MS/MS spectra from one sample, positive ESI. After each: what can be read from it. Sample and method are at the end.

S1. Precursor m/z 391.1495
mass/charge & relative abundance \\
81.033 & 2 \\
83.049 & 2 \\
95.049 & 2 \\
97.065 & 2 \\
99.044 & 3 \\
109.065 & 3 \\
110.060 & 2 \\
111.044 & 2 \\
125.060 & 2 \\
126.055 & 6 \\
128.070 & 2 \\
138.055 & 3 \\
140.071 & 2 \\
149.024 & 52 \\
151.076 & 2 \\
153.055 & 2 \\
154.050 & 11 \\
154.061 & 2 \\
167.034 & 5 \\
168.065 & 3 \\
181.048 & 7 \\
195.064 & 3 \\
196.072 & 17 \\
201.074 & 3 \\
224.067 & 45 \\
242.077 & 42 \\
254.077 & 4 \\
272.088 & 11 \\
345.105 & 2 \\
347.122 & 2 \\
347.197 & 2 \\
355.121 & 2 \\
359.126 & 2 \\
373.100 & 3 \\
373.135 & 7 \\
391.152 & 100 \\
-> Low-mass fragments fit 154.050 C7H8NO3+, 126.055 C6H8NO2+, 109.065 C7H9O+. RT 134 s.

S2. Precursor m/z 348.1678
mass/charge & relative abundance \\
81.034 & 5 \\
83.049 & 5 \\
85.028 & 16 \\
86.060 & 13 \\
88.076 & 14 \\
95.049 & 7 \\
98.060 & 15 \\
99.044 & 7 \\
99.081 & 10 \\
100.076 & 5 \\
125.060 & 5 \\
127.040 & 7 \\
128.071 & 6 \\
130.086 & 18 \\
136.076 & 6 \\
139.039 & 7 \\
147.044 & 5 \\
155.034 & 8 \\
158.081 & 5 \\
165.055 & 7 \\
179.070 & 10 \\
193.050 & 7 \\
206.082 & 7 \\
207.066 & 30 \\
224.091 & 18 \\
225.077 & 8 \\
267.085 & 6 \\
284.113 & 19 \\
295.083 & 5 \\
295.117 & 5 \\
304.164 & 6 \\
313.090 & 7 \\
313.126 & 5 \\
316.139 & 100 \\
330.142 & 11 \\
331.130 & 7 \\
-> Likely calcium adduct ion: CaC14H30NO6+. RT 134 s.

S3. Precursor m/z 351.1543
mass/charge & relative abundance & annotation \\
81.034 & 2 & C5H5O+ \\
83.049 & 3 & C5H7O+ \\
85.028 & 2 & C4H5O2+ \\
97.065 & 2 & C6H9O+ \\
99.044 & 2 & C5H7O2+ \\
107.086 & 2 & C8H11+ \\
109.065 & 3 & C7H9O+ \\
111.044 & 3 & C6H7O2+ \\
124.076 & 2 & C7H10NO+ \\
125.060 & 2 & C7H9O2+ \\
136.076 & 2 & C8H10NO+ \\
173.096 & 2 & C12H13O+ \\
217.098 & 3 & C12H13N2O2+ \\
244.096 & 2 & C14H14NO3+ \\
247.145 & 2 & C14H19N2O2+ \\
257.129 & 2 & C15H17N2O2+ loss of C2H6O4 \\
273.122 & 2 & C15H17N2O3+ loss of C2H6O3 \\
277.118 & 5 & C14H17N2O4+ loss of C3H6O2 \\
287.099 & 3 &  \\
287.137 & 2 & C13H21NO6+• \\
289.119 & 2 & C15H17N2O4+ loss of C2H6O2 \\
289.155 & 10 & C16H21N2O3+ loss of CH2O3 \\
301.119 & 5 & C16H17N2O4+ loss of CH6O2 \\
305.111 & 4 &  \\
305.146 & 4 &  \\
307.129 & 2 & C15H19N2O5+ loss of C2H4O \\
307.167 & 2 & C16H23N2O4+ loss of CO2 \\
315.096 & 2 &  \\
315.133 & 10 & C17H19N2O4+ loss of 2 H2O \\
319.128 & 7 &  \\
333.107 & 11 &  \\
333.145 & 19 & C17H21N2O5+ loss of H2O \\
333.181 & 2 &  \\
334.092 & 2 &  \\
334.134 & 3 &  \\
351.156 & 100 & precursor \\
-> Ion formula probably C17H23N2O6+. RT 135 s.

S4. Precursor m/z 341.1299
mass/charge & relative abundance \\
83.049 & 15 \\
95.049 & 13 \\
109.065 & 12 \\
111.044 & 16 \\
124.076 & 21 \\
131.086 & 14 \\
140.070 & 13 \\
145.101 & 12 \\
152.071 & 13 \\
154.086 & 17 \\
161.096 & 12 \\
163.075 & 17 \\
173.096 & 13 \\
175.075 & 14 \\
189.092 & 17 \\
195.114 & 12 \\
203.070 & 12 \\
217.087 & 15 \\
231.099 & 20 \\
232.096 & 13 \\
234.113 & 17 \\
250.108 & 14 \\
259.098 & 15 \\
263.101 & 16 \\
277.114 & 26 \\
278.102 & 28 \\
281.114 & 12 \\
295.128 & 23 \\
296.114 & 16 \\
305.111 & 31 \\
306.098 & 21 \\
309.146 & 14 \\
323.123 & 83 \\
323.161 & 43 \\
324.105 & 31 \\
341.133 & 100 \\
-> Reads as metal adduct ion. RT 136 s.

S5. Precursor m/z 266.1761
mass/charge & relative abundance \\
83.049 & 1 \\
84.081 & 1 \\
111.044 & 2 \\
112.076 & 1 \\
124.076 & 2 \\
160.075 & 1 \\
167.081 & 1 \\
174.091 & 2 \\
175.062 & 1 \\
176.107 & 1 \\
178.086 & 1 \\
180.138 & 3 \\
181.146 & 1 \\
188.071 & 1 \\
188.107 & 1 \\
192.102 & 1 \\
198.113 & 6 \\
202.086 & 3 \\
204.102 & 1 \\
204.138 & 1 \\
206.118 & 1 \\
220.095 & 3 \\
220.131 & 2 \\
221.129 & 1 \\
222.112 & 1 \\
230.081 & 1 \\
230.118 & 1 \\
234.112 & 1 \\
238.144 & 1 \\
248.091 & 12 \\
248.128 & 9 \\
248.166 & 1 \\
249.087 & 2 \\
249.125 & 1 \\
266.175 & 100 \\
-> Ion formula probably C15H24NO3+. RT 136 s.

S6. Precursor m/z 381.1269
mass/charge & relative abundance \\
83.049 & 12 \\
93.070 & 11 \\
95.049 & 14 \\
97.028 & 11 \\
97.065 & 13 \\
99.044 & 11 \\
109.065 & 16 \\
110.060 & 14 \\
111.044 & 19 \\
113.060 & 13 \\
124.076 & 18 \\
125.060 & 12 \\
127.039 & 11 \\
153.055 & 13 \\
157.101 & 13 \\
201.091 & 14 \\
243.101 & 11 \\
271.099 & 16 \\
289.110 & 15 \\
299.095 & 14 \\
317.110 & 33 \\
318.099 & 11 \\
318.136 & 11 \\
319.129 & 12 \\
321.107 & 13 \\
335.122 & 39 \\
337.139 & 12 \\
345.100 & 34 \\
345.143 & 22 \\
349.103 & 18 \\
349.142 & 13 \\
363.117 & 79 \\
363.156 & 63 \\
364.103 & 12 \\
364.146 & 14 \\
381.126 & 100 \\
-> Precursor loses H2O to 363.117, CH2O2 to 335.122. Low-mass fragments fit 157.101 C12H13+, 153.055 C8H9O3+, 127.039 C6H7O3+, 125.060 C7H9O2+, 124.076 C7H10NO+, 113.060 C6H9O2+, 111.044 C6H7O2+, 110.060 C6H8NO+, 109.065 C7H9O+, 99.044 C5H7O2+, 97.065 C6H9O+, 97.028 C5H5O2+, 95.049 C6H7O+, 93.070 C7H9+, 83.049 C5H7O+. RT 137 s.

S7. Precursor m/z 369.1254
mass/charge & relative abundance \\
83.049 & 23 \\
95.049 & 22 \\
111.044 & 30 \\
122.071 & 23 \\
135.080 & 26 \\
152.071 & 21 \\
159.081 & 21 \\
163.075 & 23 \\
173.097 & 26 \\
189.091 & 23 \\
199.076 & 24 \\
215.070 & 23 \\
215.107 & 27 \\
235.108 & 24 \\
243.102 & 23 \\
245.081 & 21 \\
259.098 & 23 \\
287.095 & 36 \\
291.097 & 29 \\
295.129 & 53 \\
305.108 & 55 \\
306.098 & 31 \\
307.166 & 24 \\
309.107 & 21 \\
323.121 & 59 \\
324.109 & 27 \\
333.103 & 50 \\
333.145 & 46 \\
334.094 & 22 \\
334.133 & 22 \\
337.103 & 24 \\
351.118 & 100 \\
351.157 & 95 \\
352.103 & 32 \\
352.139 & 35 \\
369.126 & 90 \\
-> Precursor loses CH2O2 to 323.121. Low-mass fragments fit 152.071 C8H10NO2+, 135.080 C9H11O+, 122.071 C6H8N3+, 111.044 C6H7O2+, 95.049 C6H7O+, 83.049 C5H7O+. RT 137 s.

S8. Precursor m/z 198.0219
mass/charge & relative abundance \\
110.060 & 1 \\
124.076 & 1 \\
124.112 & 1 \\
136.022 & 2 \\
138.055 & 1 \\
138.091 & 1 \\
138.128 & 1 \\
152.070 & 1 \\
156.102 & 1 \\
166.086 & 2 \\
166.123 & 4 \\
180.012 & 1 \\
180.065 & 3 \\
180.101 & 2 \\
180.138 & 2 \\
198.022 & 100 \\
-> Precursor loses H2O to 180.012. Low-mass fragments fit 138.055 C7H8NO2+, 110.060 C6H8NO+. RT 138 s.

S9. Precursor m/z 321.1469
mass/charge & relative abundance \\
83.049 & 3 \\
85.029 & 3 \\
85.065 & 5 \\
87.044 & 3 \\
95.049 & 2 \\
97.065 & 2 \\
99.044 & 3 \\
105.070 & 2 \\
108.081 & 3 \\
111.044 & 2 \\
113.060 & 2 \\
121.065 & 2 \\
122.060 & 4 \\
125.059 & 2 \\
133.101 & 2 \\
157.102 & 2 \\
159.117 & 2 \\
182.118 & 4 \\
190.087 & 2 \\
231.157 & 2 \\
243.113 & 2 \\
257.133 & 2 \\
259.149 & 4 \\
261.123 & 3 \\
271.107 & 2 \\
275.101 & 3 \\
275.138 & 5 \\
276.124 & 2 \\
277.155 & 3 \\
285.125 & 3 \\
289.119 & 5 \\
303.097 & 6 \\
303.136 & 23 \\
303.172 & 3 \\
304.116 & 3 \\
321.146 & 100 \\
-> Precursor loses H2O to 303.136, 2 H2O to 285.125. Low-mass fragments fit 159.117 C12H15+, 157.102 C12H13+, 122.060 C7H8NO+, 121.065 C8H9O+, 113.060 C6H9O2+, 111.044 C6H7O2+, 108.081 C7H10N+, 105.070 C8H9+, 99.044 C5H7O2+, 97.065 C6H9O+, 95.049 C6H7O+, 87.044 C4H7O2+, 85.065 C5H9O+, 85.029 C4H5O2+, 83.049 C5H7O+. RT 139 s.

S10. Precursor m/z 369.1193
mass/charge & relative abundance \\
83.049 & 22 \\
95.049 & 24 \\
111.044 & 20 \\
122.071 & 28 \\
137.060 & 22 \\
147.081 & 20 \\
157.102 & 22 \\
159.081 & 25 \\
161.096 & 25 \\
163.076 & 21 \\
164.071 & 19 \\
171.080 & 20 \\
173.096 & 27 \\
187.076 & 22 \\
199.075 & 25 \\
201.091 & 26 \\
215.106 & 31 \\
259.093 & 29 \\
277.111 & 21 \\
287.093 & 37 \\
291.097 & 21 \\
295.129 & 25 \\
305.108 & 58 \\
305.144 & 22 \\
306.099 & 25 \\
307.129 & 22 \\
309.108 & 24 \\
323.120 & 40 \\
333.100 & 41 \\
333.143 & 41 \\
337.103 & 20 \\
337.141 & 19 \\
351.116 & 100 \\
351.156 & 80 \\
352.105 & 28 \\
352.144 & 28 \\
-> Precursor loses HCl to 333.143. Low-mass fragments fit 157.102 C12H13+, 122.071 C6H8N3+, 111.044 C6H7O2+, 95.049 C6H7O+, 83.049 C5H7O+. RT 140 s.

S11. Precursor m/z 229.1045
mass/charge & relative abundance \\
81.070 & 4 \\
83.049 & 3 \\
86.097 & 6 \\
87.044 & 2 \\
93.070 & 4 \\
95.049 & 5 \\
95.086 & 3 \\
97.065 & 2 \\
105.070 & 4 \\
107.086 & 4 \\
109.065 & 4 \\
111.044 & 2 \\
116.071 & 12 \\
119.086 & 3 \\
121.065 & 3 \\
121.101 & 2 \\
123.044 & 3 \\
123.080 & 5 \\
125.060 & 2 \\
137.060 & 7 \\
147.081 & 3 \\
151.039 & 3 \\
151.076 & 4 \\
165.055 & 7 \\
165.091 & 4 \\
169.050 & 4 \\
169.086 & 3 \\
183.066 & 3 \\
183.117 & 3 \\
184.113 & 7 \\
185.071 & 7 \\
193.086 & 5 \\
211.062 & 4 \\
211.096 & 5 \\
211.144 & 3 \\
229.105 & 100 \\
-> Low-mass fragments fit 119.086 C9H11+, 105.070 C8H9+, 93.070 C7H9+, 87.044 C4H7O2+, 86.097 C5H12N+. Possible markers: 86.097 (leucine or isoleucine immonium). RT 141 s.

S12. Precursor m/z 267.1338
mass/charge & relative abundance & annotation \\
97.065 & 2 & C6H9O+ \\
105.070 & 3 & C8H9+ \\
107.086 & 2 & C8H11+ \\
109.065 & 3 & C7H9O+ \\
112.076 & 3 & C6H10NO+ \\
119.086 & 3 & C9H11+ \\
124.076 & 3 & C7H10NO+ \\
133.065 & 2 & C9H9O+ \\
133.101 & 3 &  \\
147.081 & 3 & C10H11O+ \\
161.060 & 3 & C10H9O2+ \\
161.096 & 3 & C11H13O+ \\
166.086 & 4 & C9H12NO2+ \\
175.075 & 3 & C11H11O2+ loss of C2H8N2O2 \\
176.107 & 3 & C11H14NO+ loss of C2H5NO3 \\
189.103 & 3 & C11H13N2O+ loss of C2H6O3 \\
190.086 & 2 & C11H12NO2+ loss of C2H7NO2 \\
203.122 & 3 &  \\
204.102 & 6 & C12H14NO2+ loss of CH5NO2 \\
205.134 & 2 & C12H17N2O+ loss of CH2O3 \\
206.118 & 3 & C12H16NO2+ loss of CH3NO2 \\
207.078 & 8 &  \\
207.113 & 3 & C11H15N2O2+ loss of C2H4O2 \\
208.097 & 3 & C11H14NO3+ loss of C2H5NO \\
217.098 & 9 & C12H13N2O2+ loss of CH6O2 \\
221.130 & 7 &  \\
222.112 & 5 & C12H16NO3+ loss of CH3NO \\
231.029 & 3 &  \\
231.114 & 3 & C13H15N2O2+ loss of 2 H2O \\
232.097 & 4 & C13H14NO3+ loss of H2O + NH3 \\
235.108 & 19 & C12H15N2O3+ loss of CH4O \\
249.088 & 9 &  \\
249.125 & 33 &  \\
249.160 & 3 &  \\
250.106 & 8 & C13H16NO4+ loss of NH3 \\
267.135 & 100 & precursor \\
-> The ion is C13H19N2O4+. RT 143 s.

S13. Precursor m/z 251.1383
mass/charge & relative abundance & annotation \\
93.070 & 1 &  \\
95.049 & 2 & C6H7O+ \\
105.070 & 2 & C8H9+ \\
107.086 & 1 &  \\
110.060 & 1 &  \\
119.086 & 1 &  \\
122.060 & 3 & C7H8NO+ \\
131.086 & 1 &  \\
135.081 & 1 & C9H11O+ \\
138.055 & 2 & C7H8NO2+ \\
140.071 & 9 & C7H10NO2+ \\
145.102 & 1 &  \\
149.060 & 2 & C9H9O2+ \\
159.081 & 1 &  \\
163.075 & 2 & C10H11O2+ loss of C3H8N2O \\
165.103 & 3 & C9H13N2O+ loss of C4H6O2 \\
166.110 & 2 &  \\
187.075 & 2 & C12H11O2+ loss of CH8N2O \\
189.139 & 1 &  \\
191.070 & 1 &  \\
191.106 & 2 & C12H15O2+ loss of CH4N2O \\
192.102 & 1 & C11H14NO2+ loss of C2H5NO \\
205.098 & 2 & C11H13N2O2+ loss of C2H6O \\
205.136 & 3 &  \\
206.118 & 2 & C12H16NO2+ loss of CH3NO \\
207.113 & 2 & C11H15N2O2+ loss of C2H4O \\
207.149 & 1 &  \\
209.082 & 1 &  \\
215.084 & 7 &  \\
215.118 & 23 & C13H15N2O+ loss of 2 H2O \\
219.114 & 2 &  \\
233.044 & 1 &  \\
233.093 & 23 &  \\
233.129 & 35 & C13H17N2O2+ loss of H2O \\
234.112 & 4 & C13H16NO3+ loss of NH3 \\
251.140 & 100 & precursor \\
-> Ion C13H19N2O3+, likely [M+H]+ of C13H18N2O3; structure open. RT 143 s.

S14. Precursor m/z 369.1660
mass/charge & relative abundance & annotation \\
83.049 & 3 & C5H7O+ \\
124.076 & 3 & C7H10NO+ \\
164.071 & 6 & C9H10NO2+ \\
173.096 & 3 & C12H13O+ \\
175.075 & 4 & C11H11O2+ \\
189.089 & 5 &  \\
196.096 & 5 & C10H14NO3+ \\
199.112 & 3 & C14H15O+ \\
215.107 & 4 & C14H15O2+ \\
217.086 & 4 & C13H13O3+ \\
223.109 & 4 & C11H15N2O3+ \\
231.100 & 5 &  \\
235.107 & 3 & C12H15N2O3+ \\
259.098 & 4 &  \\
275.139 & 4 & C15H19N2O3+ loss of C2H6O4 \\
277.111 & 4 &  \\
287.098 & 6 &  \\
291.133 & 4 & C15H19N2O4+ loss of C2H6O3 \\
295.129 & 14 & C14H19N2O5+ loss of C3H6O2 \\
301.119 & 6 & C16H17N2O4+ loss of CH8O3 \\
305.108 & 9 &  \\
307.166 & 11 & C16H23N2O4+ loss of CH2O3 \\
309.106 & 3 &  \\
319.129 & 15 & C16H19N2O5+ loss of CH6O2 \\
323.119 & 6 &  \\
323.160 & 3 & C16H23N2O5+ loss of CH2O2 \\
333.101 & 8 &  \\
333.144 & 13 & C17H21N2O5+ loss of 2 H2O \\
334.092 & 4 &  \\
334.131 & 4 &  \\
337.140 & 18 & C16H21N2O6+ loss of CH4O \\
351.117 & 19 &  \\
351.156 & 18 & C17H23N2O6+ loss of H2O \\
352.103 & 4 &  \\
352.141 & 5 &  \\
369.166 & 100 & precursor \\
-> Ion formula probably C17H25N2O7+. This ion alone may not settle the call. RT 143 s.

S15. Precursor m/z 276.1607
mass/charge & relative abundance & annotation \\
75.044 & 1 & C3H7O2+ \\
83.049 & 1 & C5H7O+ \\
85.065 & 1 & C5H9O+ \\
93.070 & 1 & C7H9+ \\
95.049 & 1 & C6H7O+ \\
97.065 & 1 & C6H9O+ \\
98.060 & 1 & C5H8NO+ \\
99.044 & 1 & C5H7O2+ \\
108.081 & 3 & C7H10N+ \\
109.065 & 1 & C7H9O+ \\
113.060 & 3 & C6H9O2+ \\
120.081 & 1 & C8H10N+ \\
129.055 & 1 & C6H9O3+ \\
131.071 & 1 & C6H11O3+ \\
142.086 & 1 & C7H12NO2+ \\
146.096 & 1 & C10H12N+ \\
167.070 & 1 & C9H11O3+ \\
195.102 & 1 & C11H15O3+ loss of C5H7N \\
202.123 & 1 & C13H16NO+ loss of C3H6O2 \\
213.076 & 1 &  \\
216.102 & 1 & C13H14NO2+ loss of C3H8O \\
216.139 & 1 & C14H18NO+ loss of C2H4O2 \\
230.118 & 1 & C14H16NO2+ loss of C2H6O \\
230.134 & 1 &  \\
230.155 & 1 &  \\
231.115 & 1 &  \\
232.134 & 1 &  \\
241.070 & 1 &  \\
241.108 & 2 &  \\
258.041 & 1 &  \\
258.112 & 1 &  \\
258.129 & 4 &  \\
258.150 & 3 &  \\
259.115 & 1 &  \\
259.143 & 1 &  \\
276.160 & 100 & precursor \\
-> The ion is C16H22NO3+. RT 144 s.
Possible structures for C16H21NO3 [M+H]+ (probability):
Annotine, CC12CC34C5CCCN3CC=CC4(O)C1CC5OC2=O, p=0.09
O=C1CC2=C(CCCN3CCC4=CCC(O)CC423)CO1, p=0.04
not listed, p=0.87

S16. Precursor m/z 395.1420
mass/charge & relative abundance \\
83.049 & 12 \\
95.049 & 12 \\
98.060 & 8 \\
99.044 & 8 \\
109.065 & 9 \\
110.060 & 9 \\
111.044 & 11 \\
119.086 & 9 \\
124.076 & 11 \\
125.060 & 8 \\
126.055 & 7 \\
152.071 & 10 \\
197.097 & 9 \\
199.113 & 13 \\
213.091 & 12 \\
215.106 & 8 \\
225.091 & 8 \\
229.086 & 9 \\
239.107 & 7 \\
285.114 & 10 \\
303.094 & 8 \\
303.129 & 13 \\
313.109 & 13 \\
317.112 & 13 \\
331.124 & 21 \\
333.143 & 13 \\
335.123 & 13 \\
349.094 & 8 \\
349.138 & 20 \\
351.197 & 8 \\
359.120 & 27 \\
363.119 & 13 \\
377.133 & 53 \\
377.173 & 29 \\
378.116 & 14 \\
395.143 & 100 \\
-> Precursor loses NH3 to 378.116, 2 H2O to 359.120, CH2O2 to 349.138. Low-mass fragments fit 152.071 C8H10NO2+, 126.055 C6H8NO2+, 125.060 C7H9O2+, 124.076 C7H10NO+, 119.086 C9H11+, 111.044 C6H7O2+, 110.060 C6H8NO+, 109.065 C7H9O+, 99.044 C5H7O2+, 98.060 C5H8NO+, 95.049 C6H7O+, 83.049 C5H7O+. RT 144 s.

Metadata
Source given for the study: environmental samples
MS platform: Q Exactive
Preparation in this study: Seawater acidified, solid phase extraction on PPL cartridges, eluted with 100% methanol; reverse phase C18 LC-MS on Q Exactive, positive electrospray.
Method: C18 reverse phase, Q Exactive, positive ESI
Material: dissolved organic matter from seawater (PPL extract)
Extract: solid phase extraction (PPL), methanol
Project: Lab ETNP 2017 and 2018
MassIVE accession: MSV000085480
